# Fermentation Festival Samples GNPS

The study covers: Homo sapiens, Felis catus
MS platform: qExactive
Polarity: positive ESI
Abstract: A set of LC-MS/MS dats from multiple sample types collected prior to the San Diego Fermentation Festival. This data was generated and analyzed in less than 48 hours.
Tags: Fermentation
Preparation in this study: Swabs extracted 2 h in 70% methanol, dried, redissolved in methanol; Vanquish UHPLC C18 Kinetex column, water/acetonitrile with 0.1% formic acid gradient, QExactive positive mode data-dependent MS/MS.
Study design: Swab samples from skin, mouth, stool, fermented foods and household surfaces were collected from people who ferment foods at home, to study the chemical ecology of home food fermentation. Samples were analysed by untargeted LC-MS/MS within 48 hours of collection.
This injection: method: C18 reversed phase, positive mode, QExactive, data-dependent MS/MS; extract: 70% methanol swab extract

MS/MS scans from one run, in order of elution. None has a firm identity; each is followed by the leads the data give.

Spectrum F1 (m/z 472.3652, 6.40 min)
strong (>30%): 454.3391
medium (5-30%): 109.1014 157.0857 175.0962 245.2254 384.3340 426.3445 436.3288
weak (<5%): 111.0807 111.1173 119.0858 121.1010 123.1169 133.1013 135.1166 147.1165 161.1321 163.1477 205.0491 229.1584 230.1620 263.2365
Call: Small ions: 157.0857 C8H13O3+, 109.1014 C8H13+. Formula: undetermined. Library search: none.

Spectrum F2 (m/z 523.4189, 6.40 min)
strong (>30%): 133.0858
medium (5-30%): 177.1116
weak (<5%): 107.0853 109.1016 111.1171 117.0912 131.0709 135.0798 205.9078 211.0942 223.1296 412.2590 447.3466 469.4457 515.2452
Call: Small ions: 133.0858 C6H13O3+. Possible markers: 133.0858 (polyethylene glycol unit). Formula: undetermined. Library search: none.

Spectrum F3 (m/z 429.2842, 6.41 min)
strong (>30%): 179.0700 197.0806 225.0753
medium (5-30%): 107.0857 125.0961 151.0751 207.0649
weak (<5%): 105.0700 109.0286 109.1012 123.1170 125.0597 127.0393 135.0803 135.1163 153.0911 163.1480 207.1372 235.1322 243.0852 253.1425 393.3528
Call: Small ions: 125.0961 C8H13O+, 107.0857 C8H11+. Formula: undetermined. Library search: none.

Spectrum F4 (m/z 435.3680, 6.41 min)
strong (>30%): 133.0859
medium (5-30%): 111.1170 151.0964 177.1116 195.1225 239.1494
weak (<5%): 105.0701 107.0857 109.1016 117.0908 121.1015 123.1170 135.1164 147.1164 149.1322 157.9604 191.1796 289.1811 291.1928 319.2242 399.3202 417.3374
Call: Small ions: 151.0964 C6H15O4+, 133.0859 C6H13O3+, 111.1170 C8H15+. Possible markers: 133.0859 (polyethylene glycol unit). Formula: undetermined. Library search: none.

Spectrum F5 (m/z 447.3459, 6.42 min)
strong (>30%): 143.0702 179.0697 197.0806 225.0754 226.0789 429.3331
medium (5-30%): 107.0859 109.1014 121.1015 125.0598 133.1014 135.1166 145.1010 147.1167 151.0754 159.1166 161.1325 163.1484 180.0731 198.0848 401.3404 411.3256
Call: Small ions: 163.1484 C12H19+, 161.1325 C12H17+, 159.1166 C12H15+, 147.1167 C11H15+, 145.1010 C11H13+, 143.0702 C7H11O3+, 135.1166 C10H15+, 133.1014 C10H13+, 125.0598 C7H9O2+, 109.1014 C8H13+, 107.0859 C8H11+. Formula: undetermined. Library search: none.

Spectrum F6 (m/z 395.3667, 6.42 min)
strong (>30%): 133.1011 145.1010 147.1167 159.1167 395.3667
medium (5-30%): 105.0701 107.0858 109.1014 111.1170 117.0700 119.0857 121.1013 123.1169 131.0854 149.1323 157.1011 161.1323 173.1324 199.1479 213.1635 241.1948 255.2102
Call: Small ions: 173.1324 C13H17+, 161.1323 C12H17+, 159.1167 C12H15+, 157.1011 C12H13+, 149.1323 C11H17+, 147.1167 C11H15+, 145.1010 C11H13+, 133.1011 C10H13+, 131.0854 C10H11+, 123.1169 C9H15+, 119.0857 C9H11+, 117.0700 C9H9+, 111.1170 C8H15+, 109.1014 C8H13+, 107.0858 C8H11+, 105.0701 C8H9+. Formula: undetermined. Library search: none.

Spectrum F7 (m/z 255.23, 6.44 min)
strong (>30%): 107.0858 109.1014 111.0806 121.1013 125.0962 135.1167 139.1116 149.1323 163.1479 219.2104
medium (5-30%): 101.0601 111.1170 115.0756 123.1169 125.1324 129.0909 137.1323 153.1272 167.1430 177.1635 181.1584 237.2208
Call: Small ions: 167.1430 C11H19O+, 153.1272 C10H17O+, 139.1116 C9H15O+, 137.1323 C10H17+, 129.0909 C7H13O2+, 125.1324 C9H17+, 125.0962 C8H13O+, 123.1169 C9H15+. Formula: undetermined. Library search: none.

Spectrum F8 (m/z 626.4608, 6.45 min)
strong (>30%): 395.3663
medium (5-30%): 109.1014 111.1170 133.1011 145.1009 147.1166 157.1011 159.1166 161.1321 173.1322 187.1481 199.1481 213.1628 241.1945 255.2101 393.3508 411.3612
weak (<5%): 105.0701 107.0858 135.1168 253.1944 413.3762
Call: Small ions: 173.1322 C13H17+, 161.1321 C12H17+, 159.1166 C12H15+, 157.1011 C12H13+, 147.1166 C11H15+, 145.1009 C11H13+, 133.1011 C10H13+, 111.1170 C8H15+, 109.1014 C8H13+. Formula: undetermined. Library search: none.

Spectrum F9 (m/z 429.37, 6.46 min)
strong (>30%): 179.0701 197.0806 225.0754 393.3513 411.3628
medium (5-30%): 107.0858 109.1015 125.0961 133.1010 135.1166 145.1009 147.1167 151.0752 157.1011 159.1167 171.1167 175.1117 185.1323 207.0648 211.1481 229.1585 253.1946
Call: Small ions: 171.1167 C13H15+, 159.1167 C12H15+, 157.1011 C12H13+, 147.1167 C11H15+, 145.1009 C11H13+, 135.1166 C10H15+, 133.1010 C10H13+, 125.0961 C8H13O+, 109.1015 C8H13+, 107.0858 C8H11+. Formula: undetermined. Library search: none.

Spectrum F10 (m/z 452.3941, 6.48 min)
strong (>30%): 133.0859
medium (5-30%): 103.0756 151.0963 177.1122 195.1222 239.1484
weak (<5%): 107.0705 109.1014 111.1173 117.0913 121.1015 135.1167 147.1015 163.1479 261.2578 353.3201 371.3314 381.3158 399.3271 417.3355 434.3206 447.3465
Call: Small ions: 151.0963 C6H15O4+, 133.0859 C6H13O3+, 103.0756 C5H11O2+. Possible markers: 133.0859 (polyethylene glycol unit). Formula: undetermined. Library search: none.

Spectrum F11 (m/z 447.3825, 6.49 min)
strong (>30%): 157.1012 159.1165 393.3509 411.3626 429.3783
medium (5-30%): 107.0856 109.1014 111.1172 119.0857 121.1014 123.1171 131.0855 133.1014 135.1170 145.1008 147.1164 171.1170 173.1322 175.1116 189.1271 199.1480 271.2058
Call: Small ions: 173.1322 C13H17+, 171.1170 C13H15+, 159.1165 C12H15+, 157.1012 C12H13+, 147.1164 C11H15+, 145.1008 C11H13+, 135.1170 C10H15+, 133.1014 C10H13+, 131.0855 C10H11+, 123.1171 C9H15+, 119.0857 C9H11+, 111.1172 C8H15+, 109.1014 C8H13+, 107.0856 C8H11+. Formula: undetermined. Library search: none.

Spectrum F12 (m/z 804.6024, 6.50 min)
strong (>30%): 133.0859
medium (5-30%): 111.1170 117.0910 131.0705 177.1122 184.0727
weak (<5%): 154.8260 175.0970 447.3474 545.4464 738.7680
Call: Small ions: 133.0859 C6H13O3+, 131.0705 C6H11O3+, 117.0910 C6H13O2+, 111.1170 C8H15+. Possible markers: 133.0859 (polyethylene glycol unit). Formula: undetermined. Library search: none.

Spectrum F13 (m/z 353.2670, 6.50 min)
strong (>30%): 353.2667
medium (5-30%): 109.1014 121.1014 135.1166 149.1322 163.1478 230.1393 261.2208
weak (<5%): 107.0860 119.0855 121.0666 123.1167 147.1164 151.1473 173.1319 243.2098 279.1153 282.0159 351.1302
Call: Small ions: 163.1478 C12H19+, 149.1322 C11H17+, 147.1164 C11H15+, 135.1166 C10H15+, 123.1167 C9H15+, 119.0855 C9H11+, 109.1014 C8H13+, 107.0860 C8H11+. Formula: undetermined. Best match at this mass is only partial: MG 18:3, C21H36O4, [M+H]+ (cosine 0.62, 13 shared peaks).

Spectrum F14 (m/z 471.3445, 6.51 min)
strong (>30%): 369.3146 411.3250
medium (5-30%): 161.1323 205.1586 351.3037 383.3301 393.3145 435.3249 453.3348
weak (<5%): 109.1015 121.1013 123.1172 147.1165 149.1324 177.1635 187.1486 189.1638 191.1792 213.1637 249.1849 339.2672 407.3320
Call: Small ions: 161.1323 C12H17+. Formula: undetermined. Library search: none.

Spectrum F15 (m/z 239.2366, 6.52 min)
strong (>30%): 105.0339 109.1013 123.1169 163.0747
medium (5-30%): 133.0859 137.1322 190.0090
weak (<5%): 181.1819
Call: Small ions: 137.1322 C10H17+, 123.1169 C9H15+, 109.1013 C8H13+. Formula: undetermined. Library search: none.

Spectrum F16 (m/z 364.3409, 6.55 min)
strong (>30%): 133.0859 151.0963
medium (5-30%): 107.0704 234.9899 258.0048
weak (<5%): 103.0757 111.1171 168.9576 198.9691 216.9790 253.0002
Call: Small ions: 151.0963 C6H15O4+, 133.0859 C6H13O3+, 107.0704 C4H11O3+. Possible markers: 133.0859 (polyethylene glycol unit). Formula: undetermined. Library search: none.

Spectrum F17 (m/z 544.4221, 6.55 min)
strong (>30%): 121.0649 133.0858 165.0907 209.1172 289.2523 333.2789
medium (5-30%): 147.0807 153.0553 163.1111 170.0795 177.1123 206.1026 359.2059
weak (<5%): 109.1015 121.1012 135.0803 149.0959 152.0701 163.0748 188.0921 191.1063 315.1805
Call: Small ions: 133.0858 C6H13O3+, 121.0649 C8H9O+. Possible markers: 133.0858 (polyethylene glycol unit). Formula: undetermined. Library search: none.

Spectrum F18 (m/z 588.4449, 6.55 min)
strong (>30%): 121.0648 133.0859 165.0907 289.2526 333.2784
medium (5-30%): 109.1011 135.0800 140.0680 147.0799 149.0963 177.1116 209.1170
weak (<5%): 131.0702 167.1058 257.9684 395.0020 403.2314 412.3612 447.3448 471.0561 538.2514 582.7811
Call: Small ions: 149.0963 C10H13O+, 135.0800 C9H11O+, 133.0859 C6H13O3+, 121.0648 C8H9O+, 109.1011 C8H13+. Possible markers: 133.0859 (polyethylene glycol unit). Formula: undetermined. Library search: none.

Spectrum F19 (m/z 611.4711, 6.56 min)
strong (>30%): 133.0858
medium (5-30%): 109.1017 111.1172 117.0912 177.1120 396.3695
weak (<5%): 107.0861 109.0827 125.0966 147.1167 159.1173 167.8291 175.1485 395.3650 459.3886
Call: C35H64NO7+; most likely C35H60O7 as [M+NH4]+. No structure assigned. The selected precursor is its M+1 isotope peak. (p = 0.85)

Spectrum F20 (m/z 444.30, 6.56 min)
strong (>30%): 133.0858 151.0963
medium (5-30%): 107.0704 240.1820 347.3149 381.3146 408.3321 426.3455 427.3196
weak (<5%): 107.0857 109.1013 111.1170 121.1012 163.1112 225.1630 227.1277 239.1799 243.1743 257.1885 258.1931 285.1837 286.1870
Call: Small ions: 133.0858 C6H13O3+, 107.0704 C4H11O3+. Possible markers: 133.0858 (polyethylene glycol unit). Formula: undetermined. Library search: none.

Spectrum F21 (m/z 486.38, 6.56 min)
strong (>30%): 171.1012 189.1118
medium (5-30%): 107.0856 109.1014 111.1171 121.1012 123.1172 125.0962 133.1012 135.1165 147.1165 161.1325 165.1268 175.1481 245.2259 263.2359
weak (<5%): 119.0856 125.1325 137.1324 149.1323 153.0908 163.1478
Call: Small ions: 171.1012 C9H15O3+, 161.1325 C12H17+, 147.1165 C11H15+, 135.1165 C10H15+, 133.1012 C10H13+, 125.0962 C8H13O+, 123.1172 C9H15+, 111.1171 C8H15+, 109.1014 C8H13+, 107.0856 C8H11+. Formula: undetermined. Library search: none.

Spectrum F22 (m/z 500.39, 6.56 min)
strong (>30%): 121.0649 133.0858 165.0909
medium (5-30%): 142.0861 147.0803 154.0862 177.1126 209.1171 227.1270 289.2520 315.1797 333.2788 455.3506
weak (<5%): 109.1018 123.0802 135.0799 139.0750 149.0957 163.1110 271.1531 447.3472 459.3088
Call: Small ions: 154.0862 C8H12NO2+, 142.0861 C7H12NO2+, 133.0858 C6H13O3+, 121.0649 C8H9O+. Possible markers: 133.0858 (polyethylene glycol unit). Formula: undetermined. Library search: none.
